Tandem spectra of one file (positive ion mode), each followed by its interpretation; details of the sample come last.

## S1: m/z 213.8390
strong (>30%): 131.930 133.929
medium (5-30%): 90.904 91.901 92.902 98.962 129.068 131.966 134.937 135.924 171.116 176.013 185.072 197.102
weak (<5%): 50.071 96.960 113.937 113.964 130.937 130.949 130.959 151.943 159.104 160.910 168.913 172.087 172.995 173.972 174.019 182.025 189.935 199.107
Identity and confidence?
Likely inorganic or metal-containing ion. Confidence 0.80. Retention 3.9 min.

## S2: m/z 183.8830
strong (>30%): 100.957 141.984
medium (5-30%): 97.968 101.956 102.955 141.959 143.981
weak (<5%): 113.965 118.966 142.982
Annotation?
Likely inorganic or metal-containing ion. Confidence 0.80. Retention 3.9 min.

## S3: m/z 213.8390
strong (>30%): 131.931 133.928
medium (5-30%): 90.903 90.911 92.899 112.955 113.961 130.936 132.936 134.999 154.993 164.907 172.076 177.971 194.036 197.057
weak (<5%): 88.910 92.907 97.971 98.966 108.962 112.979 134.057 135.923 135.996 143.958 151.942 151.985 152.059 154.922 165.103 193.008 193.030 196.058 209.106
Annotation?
Likely inorganic or metal-containing ion. Confidence 0.80. Retention 3.9 min.

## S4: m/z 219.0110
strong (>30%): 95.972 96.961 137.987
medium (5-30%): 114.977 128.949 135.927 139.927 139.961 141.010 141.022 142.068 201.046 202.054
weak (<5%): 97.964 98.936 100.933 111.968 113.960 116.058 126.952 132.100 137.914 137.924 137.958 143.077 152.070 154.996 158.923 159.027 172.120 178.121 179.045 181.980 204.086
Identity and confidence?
Likely inorganic or metal-containing ion. Confidence 0.80. Retention 4.0 min.

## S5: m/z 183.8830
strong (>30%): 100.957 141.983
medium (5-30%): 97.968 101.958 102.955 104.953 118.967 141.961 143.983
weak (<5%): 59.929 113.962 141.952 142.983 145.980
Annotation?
Likely inorganic or metal-containing ion. Confidence 0.80. Retention 3.9 min.

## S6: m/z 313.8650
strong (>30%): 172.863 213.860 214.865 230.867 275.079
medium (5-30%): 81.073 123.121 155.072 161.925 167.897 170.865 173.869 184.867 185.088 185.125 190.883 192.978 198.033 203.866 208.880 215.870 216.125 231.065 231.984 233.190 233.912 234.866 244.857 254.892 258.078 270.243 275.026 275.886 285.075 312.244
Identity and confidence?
Likely inorganic or metal-containing ion. Confidence 0.65. Retention 4.0 min.

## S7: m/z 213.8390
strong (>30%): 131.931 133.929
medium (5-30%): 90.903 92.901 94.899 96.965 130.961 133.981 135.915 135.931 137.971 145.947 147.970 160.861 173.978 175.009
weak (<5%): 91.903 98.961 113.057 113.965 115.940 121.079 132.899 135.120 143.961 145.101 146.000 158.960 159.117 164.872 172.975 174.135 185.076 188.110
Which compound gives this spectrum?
Likely inorganic or metal-containing ion. Confidence 0.65. Retention 4.0 min.

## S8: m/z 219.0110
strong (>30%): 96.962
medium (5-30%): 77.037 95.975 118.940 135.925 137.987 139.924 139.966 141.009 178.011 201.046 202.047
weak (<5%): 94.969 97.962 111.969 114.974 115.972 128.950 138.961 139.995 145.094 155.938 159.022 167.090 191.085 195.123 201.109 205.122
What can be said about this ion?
Likely inorganic or metal-containing ion. Confidence 0.80. Retention 4.0 min.

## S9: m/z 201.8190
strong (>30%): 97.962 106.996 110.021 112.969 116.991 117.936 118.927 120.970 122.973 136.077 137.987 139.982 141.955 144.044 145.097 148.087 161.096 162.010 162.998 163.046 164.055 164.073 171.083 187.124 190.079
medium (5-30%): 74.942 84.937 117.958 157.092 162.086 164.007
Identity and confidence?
No confident formula. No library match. Retention 3.9 min.

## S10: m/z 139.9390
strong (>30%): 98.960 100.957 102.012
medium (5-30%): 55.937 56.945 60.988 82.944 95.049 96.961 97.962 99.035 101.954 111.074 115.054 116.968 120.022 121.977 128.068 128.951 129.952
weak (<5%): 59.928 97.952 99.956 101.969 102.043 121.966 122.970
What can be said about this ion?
Likely inorganic or metal-containing ion. Confidence 0.80. Retention 4.0 min.

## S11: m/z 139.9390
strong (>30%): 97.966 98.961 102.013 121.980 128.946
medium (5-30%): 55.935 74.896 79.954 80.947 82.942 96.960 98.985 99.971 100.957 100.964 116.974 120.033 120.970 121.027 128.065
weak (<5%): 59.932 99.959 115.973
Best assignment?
Likely inorganic or metal-containing ion. Confidence 0.65. Retention 4.0 min.

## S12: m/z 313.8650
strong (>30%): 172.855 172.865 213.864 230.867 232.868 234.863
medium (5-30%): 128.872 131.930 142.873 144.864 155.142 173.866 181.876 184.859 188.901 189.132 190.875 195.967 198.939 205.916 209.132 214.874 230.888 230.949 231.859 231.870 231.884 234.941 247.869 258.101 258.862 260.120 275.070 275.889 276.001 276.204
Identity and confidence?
Likely inorganic or metal-containing ion. Confidence 0.65. Retention 4.0 min.

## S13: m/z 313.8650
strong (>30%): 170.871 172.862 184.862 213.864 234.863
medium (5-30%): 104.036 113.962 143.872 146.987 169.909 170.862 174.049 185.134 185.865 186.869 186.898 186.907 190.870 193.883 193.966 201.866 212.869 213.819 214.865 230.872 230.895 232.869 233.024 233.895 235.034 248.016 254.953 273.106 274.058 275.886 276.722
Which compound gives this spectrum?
Likely inorganic or metal-containing ion. Confidence 0.65. Retention 4.0 min.

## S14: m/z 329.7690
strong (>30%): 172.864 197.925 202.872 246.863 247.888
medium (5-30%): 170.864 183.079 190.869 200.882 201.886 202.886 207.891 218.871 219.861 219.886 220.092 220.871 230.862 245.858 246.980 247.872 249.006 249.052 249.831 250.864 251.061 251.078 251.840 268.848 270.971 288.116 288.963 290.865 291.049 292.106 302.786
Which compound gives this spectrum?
Likely inorganic or metal-containing ion. Confidence 0.65. Retention 4.0 min.

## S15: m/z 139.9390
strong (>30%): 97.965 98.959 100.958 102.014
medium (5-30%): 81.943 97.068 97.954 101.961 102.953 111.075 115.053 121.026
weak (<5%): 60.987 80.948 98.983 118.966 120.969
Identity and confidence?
Likely inorganic or metal-containing ion. Confidence 0.80. Retention 4.0 min.

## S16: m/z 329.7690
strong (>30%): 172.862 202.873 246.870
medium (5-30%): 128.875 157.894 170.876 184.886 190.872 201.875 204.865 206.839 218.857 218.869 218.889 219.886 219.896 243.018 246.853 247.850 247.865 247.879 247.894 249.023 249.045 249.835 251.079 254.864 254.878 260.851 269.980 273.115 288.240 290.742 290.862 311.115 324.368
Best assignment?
Likely inorganic or metal-containing ion. Confidence 0.65. Retention 4.0 min.

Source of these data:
MS platform: Xevo TQ MS
Study design: Pure cultures of the hyperparasitic fungus Lecanicillium psalliotae were grown on different solid substrates (oats, brown rice, white rice, coffee) to compare their metabolite profiles. Runs include blanks and a pooled QC.
Sample metadata: run type: blank
Dataset: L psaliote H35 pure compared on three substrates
